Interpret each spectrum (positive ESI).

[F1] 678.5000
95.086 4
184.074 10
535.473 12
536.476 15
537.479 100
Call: Best ion formula, uncertain: C44H69ClNO2+. A better scan would help confirm this. Eluted at 18.1 min.

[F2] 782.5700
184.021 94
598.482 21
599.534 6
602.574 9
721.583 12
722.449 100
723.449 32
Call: Best ion formula, uncertain: C44H81NO8P+. A better scan would help confirm this. Some main peaks are unassigned, so the spectrum may be mixed. Eluted at 19.3 min.

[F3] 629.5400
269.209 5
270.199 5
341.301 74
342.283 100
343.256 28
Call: Best ion formula, uncertain: C41H71O4+. What was isolated is the M+2 isotope of that ion. Eluted at 16.9 min.

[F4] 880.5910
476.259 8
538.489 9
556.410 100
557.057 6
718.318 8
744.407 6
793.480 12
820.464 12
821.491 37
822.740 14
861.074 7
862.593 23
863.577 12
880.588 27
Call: Best ion formula, uncertain: C45H87NO13P+. A better scan would help confirm this. Eluted at 17.1 min.

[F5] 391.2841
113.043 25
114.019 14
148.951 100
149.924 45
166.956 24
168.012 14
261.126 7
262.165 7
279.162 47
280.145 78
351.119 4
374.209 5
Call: Best ion formula, uncertain: C24H39O4+. A better scan would help confirm this. Some main peaks are unassigned, so the spectrum may be mixed. Eluted at 16.3 min.

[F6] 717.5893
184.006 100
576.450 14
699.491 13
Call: Best ion formula, uncertain: C40H82N2O6P+. A better scan would help confirm this. Eluted at 19.4 min.

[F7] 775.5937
146.982 100
184.074 6 C5H15NO4P+
474.298 6 C24H45NO6P+
570.548 54
592.530 87 C37H70NO4+
716.523 34 C39H75NO8P+ loss of C3H9N
775.596 14 precursor
Call: Best ion formula, uncertain: C42H84N2O8P+. A better scan would help confirm this. Eluted at 19.5 min.

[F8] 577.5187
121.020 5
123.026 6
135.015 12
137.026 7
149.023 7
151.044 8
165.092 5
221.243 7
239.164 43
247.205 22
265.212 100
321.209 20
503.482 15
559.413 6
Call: Best ion formula, uncertain: C37H69O4+. Some main peaks are unassigned, so the spectrum may be mixed. Eluted at 16.6 min.

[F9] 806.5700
146.982 41 C2H5NaO4P+
184.074 13
601.520 23 C39H69O4+
623.502 100
747.494 56 C41H73NaO8P+ loss of C3H9N
806.568 34 precursor
Call: Likely the lipid PC 36:3 (C44H82NO8P, [M+Na]+). Eluted at 19.8 min.

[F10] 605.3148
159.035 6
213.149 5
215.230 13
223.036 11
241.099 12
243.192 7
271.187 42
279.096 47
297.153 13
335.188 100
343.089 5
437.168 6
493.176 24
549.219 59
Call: The ion is C33H51O6P2+. A better scan would help confirm this. Eluted at 20.3 min.

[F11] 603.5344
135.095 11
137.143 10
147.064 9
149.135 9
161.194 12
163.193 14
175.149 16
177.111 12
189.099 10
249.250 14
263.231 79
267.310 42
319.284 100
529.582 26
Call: Best ion formula, uncertain: C39H71O4+. Some main peaks are unassigned, so the spectrum may be mixed. Eluted at 17.2 min.

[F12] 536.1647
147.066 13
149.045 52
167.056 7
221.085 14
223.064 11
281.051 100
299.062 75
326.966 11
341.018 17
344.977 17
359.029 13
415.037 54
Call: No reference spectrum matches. No formula scored well. By mass alone: 149.045 C5H9O5+, 147.066 C6H11O4+. Eluted at 18.5 min.

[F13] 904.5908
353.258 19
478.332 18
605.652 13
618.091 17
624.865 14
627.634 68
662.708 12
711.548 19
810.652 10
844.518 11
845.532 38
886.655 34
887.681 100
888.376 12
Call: Best ion formula, uncertain: C47H87NO13P+. A better scan would help confirm this. Some main peaks are unassigned, so the spectrum may be mixed. Eluted at 17.0 min.

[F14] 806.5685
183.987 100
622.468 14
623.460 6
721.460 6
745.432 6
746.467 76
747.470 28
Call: Best ion formula, uncertain: C46H81NO8P+. Eluted at 18.1 min.

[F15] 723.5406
146.982 13 C2H5NaO4P+
540.476 100 C34H63NNaO2+
541.478 5
664.468 42 C36H68NNaO6P+ loss of C3H9N
723.543 4 precursor
Call: A weak lead: SM 34:2;O2, C39H77N2O6P, [M+Na]+. Eluted at 16.4 min.

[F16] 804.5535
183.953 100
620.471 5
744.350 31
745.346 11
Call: Best ion formula, uncertain: C46H79NO8P+. A better scan would help confirm this. Some main peaks are unassigned, so the spectrum may be mixed. Eluted at 16.6 min.

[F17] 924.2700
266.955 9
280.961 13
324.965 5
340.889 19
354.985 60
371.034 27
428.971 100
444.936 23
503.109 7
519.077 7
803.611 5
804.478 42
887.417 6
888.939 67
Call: Reads as siloxane background ion. A better scan would help confirm this. Eluted at 17.6 min.

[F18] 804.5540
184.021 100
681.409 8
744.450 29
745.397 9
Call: Best ion formula, uncertain: C46H79NO8P+. A better scan would help confirm this. Eluted at 16.4 min.

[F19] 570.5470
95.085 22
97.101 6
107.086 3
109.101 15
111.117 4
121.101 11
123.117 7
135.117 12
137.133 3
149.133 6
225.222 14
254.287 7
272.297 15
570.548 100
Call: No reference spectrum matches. No formula scored well. By mass alone: 149.133 C11H17+, 137.133 C10H17+, 135.117 C10H15+, 123.117 C9H15+, 121.101 C9H13+, 111.117 C8H15+, 109.101 C8H13+, 107.086 C8H11+, 97.101 C7H13+, 95.085 C7H11+. Eluted at 16.3 min.

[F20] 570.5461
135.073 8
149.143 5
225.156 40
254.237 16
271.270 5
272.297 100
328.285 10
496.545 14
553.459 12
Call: Best ion formula, uncertain: C35H72NO4+. A better scan would help confirm this. Eluted at 19.9 min.

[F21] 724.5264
361.290 32 C27H37+
364.262 100 C18H39NO4P+
706.507 13
Call: Best ion formula, uncertain: C41H75NO7P+. Class: Glycerophospholipids. Eluted at 20.2 min.

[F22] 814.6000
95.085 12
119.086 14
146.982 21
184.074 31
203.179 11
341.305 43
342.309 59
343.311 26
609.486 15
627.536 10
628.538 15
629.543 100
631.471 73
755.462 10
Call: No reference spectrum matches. No formula scored well. By mass alone: 119.086 C9H11+, 95.085 C7H11+. Eluted at 17.2 min.

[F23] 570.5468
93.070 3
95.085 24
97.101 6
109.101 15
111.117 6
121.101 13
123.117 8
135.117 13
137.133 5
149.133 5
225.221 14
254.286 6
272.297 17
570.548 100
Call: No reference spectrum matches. No formula scored well. By mass alone: 149.133 C11H17+, 137.133 C10H17+, 135.117 C10H15+, 123.117 C9H15+, 121.101 C9H13+, 111.117 C8H15+, 109.101 C8H13+, 97.101 C7H13+, 95.085 C7H11+, 93.070 C7H9+. Eluted at 16.1 min.

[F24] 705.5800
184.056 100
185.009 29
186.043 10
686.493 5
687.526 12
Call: Best ion formula, uncertain: C40H82O7P+. A better scan would help confirm this. Some main peaks are unassigned, so the spectrum may be mixed. Eluted at 18.4 min.

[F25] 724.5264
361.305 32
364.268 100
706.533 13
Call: Best ion formula, uncertain: C41H75NO7P+. A better scan would help confirm this. Eluted at 20.3 min.

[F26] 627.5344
91.054 21 C7H7+
93.070 11 C7H9+
95.085 30 C7H11+
97.101 10 C7H13+
105.070 17 C8H9+
109.101 19 C8H13+
119.086 23 C9H11+
123.117 10 C9H15+
131.086 10 C10H11+
133.101 18 C10H13+
203.180 20 C15H23+
341.305 100 C21H41O3+
395.316 11 C24H43O4+
627.535 45 precursor
Call: Best ion formula, uncertain: C41H71O4+. Eluted at 17.0 min.

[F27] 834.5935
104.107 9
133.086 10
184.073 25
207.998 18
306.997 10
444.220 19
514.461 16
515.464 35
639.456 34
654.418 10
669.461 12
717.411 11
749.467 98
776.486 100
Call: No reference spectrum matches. No formula scored well. By mass alone: 133.086 C6H13O3+, 104.107 C5H14NO+. Eluted at 16.1 min.

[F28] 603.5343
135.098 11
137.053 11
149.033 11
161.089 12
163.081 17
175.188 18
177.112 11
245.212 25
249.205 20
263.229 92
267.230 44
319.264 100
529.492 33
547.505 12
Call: Best ion formula, uncertain: C39H71O4+. Eluted at 17.1 min.

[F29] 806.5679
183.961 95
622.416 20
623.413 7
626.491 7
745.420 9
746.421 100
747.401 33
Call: Best ion formula, uncertain: C46H81NO8P+. A better scan would help confirm this. Some main peaks are unassigned, so the spectrum may be mixed. Eluted at 17.9 min.

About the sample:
Source: Homo sapiens
Instrument: LTQ Velos ETD
Sample: method: LC-MS/MS lipidomics, positive mode; material: blood plasma; clinical group: undiagnosed disease network participant (proband or relative)
Dataset: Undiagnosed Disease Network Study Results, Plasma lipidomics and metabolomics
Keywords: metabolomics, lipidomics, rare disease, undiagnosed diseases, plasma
